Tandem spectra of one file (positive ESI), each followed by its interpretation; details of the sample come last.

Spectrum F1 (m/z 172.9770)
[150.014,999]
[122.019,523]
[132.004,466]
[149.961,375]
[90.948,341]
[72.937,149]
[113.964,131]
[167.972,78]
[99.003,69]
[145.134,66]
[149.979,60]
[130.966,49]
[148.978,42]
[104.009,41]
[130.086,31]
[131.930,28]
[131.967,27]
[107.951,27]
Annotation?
Likely inorganic or metal-containing ion. (p = 0.80). RT = 879 s

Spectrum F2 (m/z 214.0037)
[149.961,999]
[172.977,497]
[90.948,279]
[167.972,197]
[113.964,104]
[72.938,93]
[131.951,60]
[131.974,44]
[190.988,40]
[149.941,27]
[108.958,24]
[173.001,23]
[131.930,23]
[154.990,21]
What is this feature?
Likely inorganic or metal-containing ion. (p = 0.80). RT = 883 s

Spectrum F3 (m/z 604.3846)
[177.128,999] (C12H17O+ from *Cc1cc(C)c(O)c(C(C)(C)C)c1)
[263.165,692] (C16H23O3+ from *CCOC(=O)CCc1cc(C)c(O)c(C(C)(C)C)c1)
[207.102,571] (C12H15O3+)
[87.044,431] (C4H7O2+)
[121.065,176] (C8H9O+)
[163.076,108] (C10H11O2+)
[219.139,70] (C14H19O2+ from *C(=O)CCc1cc(C)c(O)c(C(C)(C)C)c1)
[263.136,25]
What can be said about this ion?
Likely Cc1cc(CCC(=O)OCCOCCOCCOC(=O)CCc2cc(C)c(O)c(C(C)(C)C)c2)cc(C(C)(C)C)c1O (C34H50O8, [M+NH4]+). (p = 0.85). RT = 689 s.
Possible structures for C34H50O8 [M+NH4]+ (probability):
  Cc1cc(CCC(=O)OCCOCCOCCOC(=O)CCc2cc(C)c(O)c(C(C)(C)C)c2)cc(C(C)(C)C)c1O, p=0.85
  none of these, p=0.15

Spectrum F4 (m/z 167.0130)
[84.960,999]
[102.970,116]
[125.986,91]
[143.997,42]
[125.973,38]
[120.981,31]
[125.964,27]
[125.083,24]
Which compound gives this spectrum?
Likely inorganic or metal-containing ion. (p = 0.80). RT = 692 s

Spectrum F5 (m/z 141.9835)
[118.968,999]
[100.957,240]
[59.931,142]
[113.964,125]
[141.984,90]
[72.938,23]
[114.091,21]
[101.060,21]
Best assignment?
Likely inorganic or metal-containing ion. (p = 0.80). RT = 855 s

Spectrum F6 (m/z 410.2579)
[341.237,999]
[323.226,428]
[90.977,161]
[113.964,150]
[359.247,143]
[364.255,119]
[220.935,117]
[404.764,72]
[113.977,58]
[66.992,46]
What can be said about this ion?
Formula candidates: C22H37ClN3O2+ (score 0.11, explains 48%). RT = 844 s

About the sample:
Instrument: Q Exactive
Study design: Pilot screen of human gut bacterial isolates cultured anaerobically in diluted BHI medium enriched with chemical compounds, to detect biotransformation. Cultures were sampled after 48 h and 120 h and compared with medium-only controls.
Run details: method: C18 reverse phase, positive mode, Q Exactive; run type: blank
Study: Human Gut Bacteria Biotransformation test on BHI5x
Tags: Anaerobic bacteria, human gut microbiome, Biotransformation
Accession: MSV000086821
